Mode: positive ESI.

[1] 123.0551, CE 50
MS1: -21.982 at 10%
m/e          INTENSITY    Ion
70.001       37
76.094       61
80.049       204          C5H6N+
96.045       62           C5H6NO+
123.055      1000         C6H7N2O+ (precursor)
Result: Tentatively Isonicotinamide, NC(=O)c1ccncc1 or a related isomer (C6H6N2O, [M+H]+). Estimated probability 0.52. It comes off at 3.0 min.
Chance of each structure for C6H6N2O [M+H]+: Nicotinamide, NC(=O)c1cccnc1: 0.30; Isonicotinamide, NC(=O)c1ccncc1: 0.30; something else: 0.40

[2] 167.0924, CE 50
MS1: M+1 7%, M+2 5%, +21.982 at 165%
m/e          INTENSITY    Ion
81.045       1000         C4H5N2+
100.007      194
122.071      395          C6H8N3+
139.098      289          C6H11N4+
167.093      795          C7H11N4O+ (precursor)
Result: [M+H]+ of C7H10N4O; best candidate, uncertain: 4-amino-5-formamidomethyl-2-methylpyrimidine, Cc1ncc(CNC=O)c(N)n1. Likely class: Diazines. Estimated probability 0.65. It comes off at 3.0 min.
Chance of each structure for C7H10N4O [M+H]+: 4-amino-5-formamidomethyl-2-methylpyrimidine, Cc1ncc(CNC=O)c(N)n1: 0.65; something else: 0.35

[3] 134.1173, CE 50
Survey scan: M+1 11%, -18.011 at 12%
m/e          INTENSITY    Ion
72.081       104          C4H10N+
86.096       1000         C5H12N+
118.980      90
134.117      646          C6H16NO2+ (precursor)
Result: Ion C6H16NO2+, likely [M+H]+ of C6H15NO2; structure open. Estimated probability 0.71. It comes off at 3.0 min.

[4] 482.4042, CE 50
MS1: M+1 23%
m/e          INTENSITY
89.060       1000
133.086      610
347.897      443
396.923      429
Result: Ion C25H56NO7+, likely [M+NH4]+ of C25H52O7; structure open. This scan alone may not settle the call. Estimated probability 0.83. It comes off at 3.0 min.
Chance of each structure for C25H52O7 [M+NH4]+: CCCCCCCCCCCCCOCCOCCOCCOCCOCCOCCO: 0.23; CC(C)CCCCCCCCCCOCCOCCOCCOCCOCCOCCO: 0.04; something else: 0.73

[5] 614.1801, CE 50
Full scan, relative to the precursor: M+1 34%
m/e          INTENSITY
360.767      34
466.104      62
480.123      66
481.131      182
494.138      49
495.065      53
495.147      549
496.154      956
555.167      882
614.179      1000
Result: Ranked ion formulas (unconfirmed): C37H28NO8+ (score 0.32, explains 90%). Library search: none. It comes off at 3.0 min.

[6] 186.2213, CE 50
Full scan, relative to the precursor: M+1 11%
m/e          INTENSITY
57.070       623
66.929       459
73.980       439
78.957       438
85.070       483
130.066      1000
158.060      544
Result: Tentative composition C12H28N+. Some main peaks are unassigned, so the spectrum may be mixed. It comes off at 3.0 min.

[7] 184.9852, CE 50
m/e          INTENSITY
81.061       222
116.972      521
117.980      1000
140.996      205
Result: Reads as inorganic or metal-containing ion. Estimated probability 0.65. It comes off at 3.0 min.

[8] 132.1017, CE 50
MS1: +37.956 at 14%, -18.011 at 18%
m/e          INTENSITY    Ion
44.050       93           C2H6N+
69.070       104          C5H9+
86.096       1000         C5H12N+
88.076       94           C4H10NO+
Result: [M+H]+ of C6H13NO2; probably Leucine, CC(C)CC(N)C(=O)O or a near isomer. Estimated probability 0.82. It comes off at 3.0 min.
Chance of each structure for C6H13NO2 [M+H]+: Leucine, CC(C)CC(N)C(=O)O: 0.82; something else: 0.18

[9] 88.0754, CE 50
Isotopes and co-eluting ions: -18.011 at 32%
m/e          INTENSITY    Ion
43.018       162          C2H3O+
70.065       446          C4H8N+
88.076       1000         C4H10NO+ (precursor)
Result: Ion C4H10NO+, likely [M+H]+ of C4H9NO; structure open. Estimated probability 0.88. It comes off at 3.0 min.
Chance of each structure for C4H9NO [M+H]+: Dimethylacetamide, CC(=O)N(C)C: 0.12; 3-aminobutan-2-one, CC(=O)C(C)N: 0.07; pyrrolidin-3-ol, OC1CCNC1: 0.04; 2-(1-Aziridinyl)ethanol, OCCN1CC1: 0.03; something else: 0.74

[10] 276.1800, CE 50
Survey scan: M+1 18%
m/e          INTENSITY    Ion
55.075       106
82.048       130
85.028       1000         C4H5O2+
166.085      105
255.805      108
276.180      220          C13H26NO5+ (precursor)
Result: The ion is C13H26NO5+. This scan alone may not settle the call. Estimated probability 0.98. It comes off at 3.0 min.

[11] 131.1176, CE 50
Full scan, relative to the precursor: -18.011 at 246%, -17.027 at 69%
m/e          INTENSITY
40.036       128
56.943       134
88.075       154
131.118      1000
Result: Ion C6H15N2O+, likely [M+H]+ of C6H14N2O; structure open. It comes off at 3.0 min.

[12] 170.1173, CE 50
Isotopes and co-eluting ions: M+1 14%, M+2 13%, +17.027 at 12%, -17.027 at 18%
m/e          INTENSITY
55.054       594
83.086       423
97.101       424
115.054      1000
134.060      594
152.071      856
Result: The ion is C9H16NO2+. This scan alone may not settle the call. It comes off at 3.0 min.

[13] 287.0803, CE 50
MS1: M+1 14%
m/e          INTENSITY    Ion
81.070       335          C6H9+
97.005       462          CH6O3P+
177.067      1000         C7H14O3P+
180.081      849
181.090      195
248.717      188
Result: Tentative composition C9H21O6P2+. Estimated probability 0.70. It comes off at 3.0 min.
Chance of each structure for C9H20O6P2 [M+H]+: CCC1(COP(C)(=O)OC)COP(C)(=O)OC1: 0.38; something else: 0.62

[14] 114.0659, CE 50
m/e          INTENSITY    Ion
44.049       813          C2H6N+
51.946       40
58.959       44
68.049       58
86.072       61           C3H8N3+
114.066      1000         C4H8N3O+ (precursor)
Result: Likely Creatinine, CN1CC(=O)NC1=N (C4H7N3O, [M+H]+). Estimated probability 0.85. It comes off at 3.0 min.
Chance of each structure for C4H7N3O [M+H]+: Creatinine, CN1CC(=O)NC1=N: 0.85; something else: 0.15

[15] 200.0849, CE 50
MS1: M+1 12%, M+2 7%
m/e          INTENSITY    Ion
54.034       526          C3H4N+
60.081       1000         C3H10N+
73.875       232
141.012      862          C5H5N2OS+
Result: Tentative composition C8H14N3OS+. Estimated probability 0.89. It comes off at 3.0 min.

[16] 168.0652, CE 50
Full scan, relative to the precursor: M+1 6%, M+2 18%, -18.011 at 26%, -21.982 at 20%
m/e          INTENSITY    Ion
52.950       135
94.065       219          C6H8N+
150.055      1000         C8H8NO2+
168.067      314          C8H10NO3+ (precursor)
Result: Ion C8H10NO3+, likely [M+H]+ of C8H9NO3; structure open. Estimated probability 0.78. It comes off at 3.0 min.
Chance of each structure for C8H9NO3 [M+H]+: Pyridoxal, Cc1ncc(CO)c(C=O)c1O: 0.30; 4-hydroxy-3a,4,5,7a-tetrahydroisoindole-1,3-dione, O=C1NC(=O)C2C(O)CC=CC12: 0.03; something else: 0.67

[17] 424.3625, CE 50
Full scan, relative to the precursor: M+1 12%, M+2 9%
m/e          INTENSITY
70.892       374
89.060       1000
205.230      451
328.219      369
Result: Tentatively Laureth-5, CCCCCCCCCCCCOCCOCCOCCOCCOCCO or a related isomer (C22H46O6, [M+NH4]+). Some main peaks are unassigned, so the spectrum may be mixed. It comes off at 3.0 min.

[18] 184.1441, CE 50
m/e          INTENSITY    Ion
85.076       600          C4H9N2+
112.112      571          C7H14N+
139.124      566
184.145      1000         C9H18N3O+ (precursor)
Result: Ion C9H18N3O+, likely [M+H]+ of C9H17N3O; structure open. Estimated probability 0.87. It comes off at 3.0 min.
Chance of each structure for C9H17N3O [M+H]+: CCCCN1CCCN=C1C=NO: 0.14; 1-cyclopentyl-4-nitrosopiperazine, O=NN1CCN(C2CCCC2)CC1: 0.03; 1-nitroso-4-pent-4-enylpiperazine, C=CCCCN1CCN(N=O)CC1: 0.03; something else: 0.80

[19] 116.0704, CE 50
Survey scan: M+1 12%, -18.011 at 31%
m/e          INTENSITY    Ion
41.943       86
70.065       1000         C4H8N+
116.071      385          C5H10NO2+ (precursor)
Result: Ion C5H10NO2+, likely [M+H]+ of C5H9NO2; structure open. This scan alone may not settle the call. Estimated probability 0.79. It comes off at 3.0 min.
Chance of each structure for C5H9NO2 [M+H]+: Proline, O=C(O)C1CCCN1: 0.33; something else: 0.67

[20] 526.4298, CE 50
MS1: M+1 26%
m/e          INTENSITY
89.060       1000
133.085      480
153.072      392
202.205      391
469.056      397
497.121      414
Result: Tentative composition C27H60NO8+. This scan alone may not settle the call. Some main peaks are unassigned, so the spectrum may be mixed. It comes off at 3.0 min.

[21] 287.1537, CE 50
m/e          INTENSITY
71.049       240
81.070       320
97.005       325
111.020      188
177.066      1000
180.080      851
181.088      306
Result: Low-mass fragments fit 81.070 C6H9+, 71.049 C4H7O+. No confident formula. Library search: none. The spectrum may be mixed. It comes off at 3.0 min.

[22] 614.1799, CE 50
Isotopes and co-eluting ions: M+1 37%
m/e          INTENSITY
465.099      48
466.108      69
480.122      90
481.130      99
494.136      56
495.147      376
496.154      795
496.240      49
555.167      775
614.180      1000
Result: Ranked ion formulas (unconfirmed): C37H28NO8+ (score 0.36, explains 94%). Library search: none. It comes off at 3.1 min.

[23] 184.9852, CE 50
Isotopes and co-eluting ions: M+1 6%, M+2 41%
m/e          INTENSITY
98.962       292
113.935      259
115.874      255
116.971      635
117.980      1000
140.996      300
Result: Reads as inorganic or metal-containing ion. Estimated probability 0.80. It comes off at 3.1 min.

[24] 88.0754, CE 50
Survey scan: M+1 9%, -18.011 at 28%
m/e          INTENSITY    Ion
43.018       173          C2H3O+
70.065       574          C4H8N+
80.974       116
88.076       1000         C4H10NO+ (precursor)
Result: Ion C4H10NO+, likely [M+H]+ of C4H9NO; structure open. Estimated probability 0.78. It comes off at 3.1 min.
Chance of each structure for C4H9NO [M+H]+: 2-(1-Aziridinyl)ethanol, OCCN1CC1: 0.28; something else: 0.72

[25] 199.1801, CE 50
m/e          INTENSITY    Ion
66.975       234
74.097       1000         C4H12N+
84.073       166
100.076      364          C5H10NO+
183.909      227
Result: Ion C11H23N2O+, likely [M+H]+ of C11H22N2O; structure open. Estimated probability 0.82. It comes off at 3.1 min.
Chance of each structure for C11H22N2O [M+H]+: 3-cyclohexyl-1,1-diethylurea, CCN(CC)C(=O)NC1CCCCC1: 0.37; something else: 0.63

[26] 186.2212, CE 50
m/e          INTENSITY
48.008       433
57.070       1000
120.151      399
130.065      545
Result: The ion is C12H28N+. Some main peaks are unassigned, so the spectrum may be mixed. The spectrum may be mixed. It comes off at 3.1 min.

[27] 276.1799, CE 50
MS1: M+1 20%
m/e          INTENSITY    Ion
60.081       152          C3H10N+
65.047       101
85.028       1000         C4H5O2+
127.935      103
276.180      216          C13H26NO5+ (precursor)
Result: Tentatively the lipid CAR 6:0;O (C13H25NO5, [M+H]+). Estimated probability 0.51. It comes off at 3.1 min.

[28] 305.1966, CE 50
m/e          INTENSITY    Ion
51.947       93
58.065       488          C3H8N+
91.054       1000         C7H7+
92.057       468
142.038      96
213.240      210
Result: Tentative composition C16H25N4O2+. Estimated probability 0.54. The spectrum may be mixed. It comes off at 3.1 min.

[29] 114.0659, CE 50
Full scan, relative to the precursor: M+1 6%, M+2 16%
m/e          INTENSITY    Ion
43.029       33
44.049       763          C2H6N+
48.897       24
55.071       25
68.050       46
86.071       54           C3H8N3+
95.962       23
114.066      1000         C4H8N3O+ (precursor)
Result: Likely Creatinine, CN1CC(=O)NC1=N (C4H7N3O, [M+H]+). Estimated probability 0.85. It comes off at 3.1 min.
Chance of each structure for C4H7N3O [M+H]+: Creatinine, CN1CC(=O)NC1=N: 0.85; something else: 0.15

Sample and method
Acquired on: Thermo Orbitrap Exploris 240
Run type: pooled QC
Sample: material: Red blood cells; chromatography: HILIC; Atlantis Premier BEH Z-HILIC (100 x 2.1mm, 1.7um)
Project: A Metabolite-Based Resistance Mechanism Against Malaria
